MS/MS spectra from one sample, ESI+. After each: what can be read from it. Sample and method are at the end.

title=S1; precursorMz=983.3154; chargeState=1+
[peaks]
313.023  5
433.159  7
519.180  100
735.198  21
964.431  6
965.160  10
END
Best ion formula, uncertain: C46H56NaO22+. RT = 60.0 min CE 35.
Peak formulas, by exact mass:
433.159 C33H21O+

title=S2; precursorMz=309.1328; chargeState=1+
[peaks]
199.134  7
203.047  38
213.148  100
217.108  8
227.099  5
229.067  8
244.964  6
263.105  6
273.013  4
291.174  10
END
The ion is C16H21O6+. This scan alone may not settle the call. RT = 60.3 min CE 35.

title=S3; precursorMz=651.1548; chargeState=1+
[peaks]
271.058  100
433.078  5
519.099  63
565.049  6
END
The ion is C29H31O17+. This scan alone may not settle the call. RT = 59.2 min CE 35.

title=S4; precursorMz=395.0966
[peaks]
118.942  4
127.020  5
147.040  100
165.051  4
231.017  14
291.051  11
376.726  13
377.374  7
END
The ion is C18H19O10+. This scan alone may not settle the call. Much of the strong signal is not assigned to this ion. RT = 59.5 min CE 35.

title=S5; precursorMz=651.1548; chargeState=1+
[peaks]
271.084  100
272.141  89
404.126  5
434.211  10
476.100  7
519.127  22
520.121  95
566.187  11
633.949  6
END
The ion is C29H31O17+. This scan alone may not settle the call. RT = 60.7 min CE 35.
Peak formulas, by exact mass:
520.121 C24H24O13+•
519.127 C28H23O10+
272.141 C17H20O3+•

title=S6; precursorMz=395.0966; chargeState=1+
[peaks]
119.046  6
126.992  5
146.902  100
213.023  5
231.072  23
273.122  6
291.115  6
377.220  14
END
The ion is C18H19O10+. This scan alone may not settle the call. Much of the strong signal is not assigned to this ion. RT = 59.9 min CE 35.

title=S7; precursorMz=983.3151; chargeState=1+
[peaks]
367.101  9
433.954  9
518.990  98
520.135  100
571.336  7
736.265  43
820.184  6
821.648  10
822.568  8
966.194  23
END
Best ion formula, uncertain: C46H56NaO22+. RT = 60.2 min CE 35.
Peak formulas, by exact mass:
518.990 C17H11O19+
367.101 C15H20NaO9+

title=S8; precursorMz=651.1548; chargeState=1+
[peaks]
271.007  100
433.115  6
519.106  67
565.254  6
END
The ion is C29H31O17+. This scan alone may not settle the call. RT = 59.1 min CE 35.

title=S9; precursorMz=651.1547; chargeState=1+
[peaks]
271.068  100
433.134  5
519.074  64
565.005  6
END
The ion is C29H31O17+. This scan alone may not settle the call. RT = 59.6 min CE 35.

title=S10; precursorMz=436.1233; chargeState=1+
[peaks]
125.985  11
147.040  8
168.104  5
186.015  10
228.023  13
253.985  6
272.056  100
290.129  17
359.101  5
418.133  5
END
Best ion formula, uncertain: C20H22NO10+. This ion alone may not settle the call. RT = 59.9 min CE 35.
Peak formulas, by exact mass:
272.056 C14H10NO5+

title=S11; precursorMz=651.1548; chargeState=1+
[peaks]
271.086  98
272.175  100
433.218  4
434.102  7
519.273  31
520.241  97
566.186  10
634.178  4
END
The ion is C29H31O17+. This scan alone may not settle the call. Much of the strong signal is not assigned to this ion. RT = 60.3 min CE 35.

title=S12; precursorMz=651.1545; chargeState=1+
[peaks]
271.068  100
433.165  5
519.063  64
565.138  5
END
The ion is C29H31O17+. This scan alone may not settle the call. RT = 60.4 min CE 35.

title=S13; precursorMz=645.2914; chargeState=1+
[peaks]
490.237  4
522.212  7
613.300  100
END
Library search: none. Candidate ion formulas, none certain: C35H41N4O8+ (score 0.08, explains 86%). RT = 60.4 min CE 35.

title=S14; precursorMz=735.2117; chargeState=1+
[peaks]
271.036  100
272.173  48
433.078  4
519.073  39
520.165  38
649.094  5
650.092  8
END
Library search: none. Candidate ion formulas, none certain: C28H40N4O17P+ (score 0.10, explains 78%). RT = 58.9 min CE 35.

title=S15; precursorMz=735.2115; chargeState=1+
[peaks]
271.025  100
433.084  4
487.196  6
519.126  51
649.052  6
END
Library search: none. Candidate ion formulas, none certain: C28H40N4O17P+ (score 0.20, explains 84%). RT = 58.9 min CE 35.

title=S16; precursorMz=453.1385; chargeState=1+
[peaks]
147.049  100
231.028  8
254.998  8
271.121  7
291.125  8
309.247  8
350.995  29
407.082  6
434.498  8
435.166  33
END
Best ion formula, uncertain: C21H25O11+. RT = 59.0 min CE 35.

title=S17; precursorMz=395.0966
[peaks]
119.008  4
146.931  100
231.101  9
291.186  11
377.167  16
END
The ion is C18H19O10+. This scan alone may not settle the call. Much of the strong signal is not assigned to this ion. RT = 59.4 min CE 35.

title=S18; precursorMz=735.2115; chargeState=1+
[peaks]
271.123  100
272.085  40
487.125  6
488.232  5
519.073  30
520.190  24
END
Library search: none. Candidate ion formulas, none certain: C28H40N4O17P+ (score 0.09, explains 100%). RT = 59.3 min CE 35.

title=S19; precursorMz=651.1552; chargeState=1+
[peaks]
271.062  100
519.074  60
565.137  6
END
The ion is C29H31O17+. This scan alone may not settle the call. RT = 60.0 min CE 35.

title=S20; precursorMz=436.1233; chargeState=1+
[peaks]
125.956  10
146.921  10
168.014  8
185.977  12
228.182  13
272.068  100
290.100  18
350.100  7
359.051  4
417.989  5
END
Best ion formula, uncertain: C20H22NO10+. This ion alone may not settle the call. RT = 59.8 min CE 35.
Peak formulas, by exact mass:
290.100 C12H18O8+•
272.068 C15H12O5+•
168.014 C3H6NO7+

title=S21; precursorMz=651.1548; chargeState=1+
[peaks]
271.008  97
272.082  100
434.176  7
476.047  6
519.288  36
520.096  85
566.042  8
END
The ion is C29H31O17+. This scan alone may not settle the call. RT = 59.4 min CE 35.

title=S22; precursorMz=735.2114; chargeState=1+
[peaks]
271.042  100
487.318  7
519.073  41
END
Best ion formula, uncertain: C32H40NaO18+. RT = 59.2 min CE 35.
Peak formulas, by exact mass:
519.073 C21H20NaO14+
271.042 C9H12NaO8+

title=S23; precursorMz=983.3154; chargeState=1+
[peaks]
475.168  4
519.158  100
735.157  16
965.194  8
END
Best ion formula, uncertain: C46H56NaO22+. RT = 60.1 min CE 35.
Peak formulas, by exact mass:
735.157 C27H36NaO22+

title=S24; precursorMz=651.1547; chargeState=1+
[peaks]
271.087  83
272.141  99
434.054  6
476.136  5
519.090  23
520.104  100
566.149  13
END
The ion is C29H31O17+. This scan alone may not settle the call. RT = 60.2 min CE 35.
Peak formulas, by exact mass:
520.104 C20H24O16+•
519.090 C27H19O11+
272.141 C17H20O3+•

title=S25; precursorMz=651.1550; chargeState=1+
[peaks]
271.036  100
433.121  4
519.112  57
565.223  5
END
The ion is C29H31O17+. This scan alone may not settle the call. Much of the strong signal is not assigned to this ion. RT = 60.0 min CE 35.

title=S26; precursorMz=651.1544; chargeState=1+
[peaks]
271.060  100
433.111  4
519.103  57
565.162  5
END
The ion is C29H31O17+. This scan alone may not settle the call. RT = 60.4 min CE 35.
Peak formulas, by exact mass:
433.111 C21H21O10+
271.060 C15H11O5+

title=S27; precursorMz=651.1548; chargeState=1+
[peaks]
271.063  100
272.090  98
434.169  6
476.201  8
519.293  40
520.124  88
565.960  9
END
The ion is C29H31O17+. This scan alone may not settle the call. RT = 59.5 min CE 35.

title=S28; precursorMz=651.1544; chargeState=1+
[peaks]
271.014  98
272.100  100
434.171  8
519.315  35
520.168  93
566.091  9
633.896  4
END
The ion is C29H31O17+. This scan alone may not settle the call. Much of the strong signal is not assigned to this ion. RT = 60.7 min CE 35.

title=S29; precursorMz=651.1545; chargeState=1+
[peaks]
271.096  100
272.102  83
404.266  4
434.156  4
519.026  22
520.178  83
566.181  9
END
The ion is C29H31O17+. This scan alone may not settle the call. Much of the strong signal is not assigned to this ion. RT = 60.7 min CE 35.

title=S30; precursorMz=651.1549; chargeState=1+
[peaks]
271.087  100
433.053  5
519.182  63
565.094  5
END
The ion is C29H31O17+. This scan alone may not settle the call. Much of the strong signal is not assigned to this ion. RT = 59.5 min CE 35.

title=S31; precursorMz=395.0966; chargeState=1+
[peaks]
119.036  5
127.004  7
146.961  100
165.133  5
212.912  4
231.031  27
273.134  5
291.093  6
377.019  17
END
The ion is C18H19O10+. This scan alone may not settle the call. Much of the strong signal is not assigned to this ion. RT = 59.9 min CE 35.

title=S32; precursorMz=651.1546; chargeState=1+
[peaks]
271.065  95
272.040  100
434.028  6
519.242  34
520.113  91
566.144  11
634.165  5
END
The ion is C29H31O17+. This scan alone may not settle the call. Much of the strong signal is not assigned to this ion. RT = 60.3 min CE 35.

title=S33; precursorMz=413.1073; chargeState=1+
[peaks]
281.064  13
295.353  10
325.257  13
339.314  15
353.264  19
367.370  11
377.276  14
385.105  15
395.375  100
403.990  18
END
Best ion formula, uncertain: C18H21O11+. This ion alone may not settle the call. Much of the strong signal is not assigned to this ion. RT = 59.7 min CE 35.

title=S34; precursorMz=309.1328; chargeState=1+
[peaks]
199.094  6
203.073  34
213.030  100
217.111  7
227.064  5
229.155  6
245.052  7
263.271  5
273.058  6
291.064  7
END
The ion is C16H21O6+. This scan alone may not settle the call. Much of the strong signal is not assigned to this ion. RT = 60.2 min CE 35.

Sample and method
Listed for the study as a whole: Petroselinum crispum, blank sample
Instrument: LTQ-FT (Thermo Fisher Scientific)
Sample: treatment: greenhouse grown; tissue: shoot; cultivar: Paramount; organism: Petroselinum crispum
Data set: LC-MS analysis of parsley
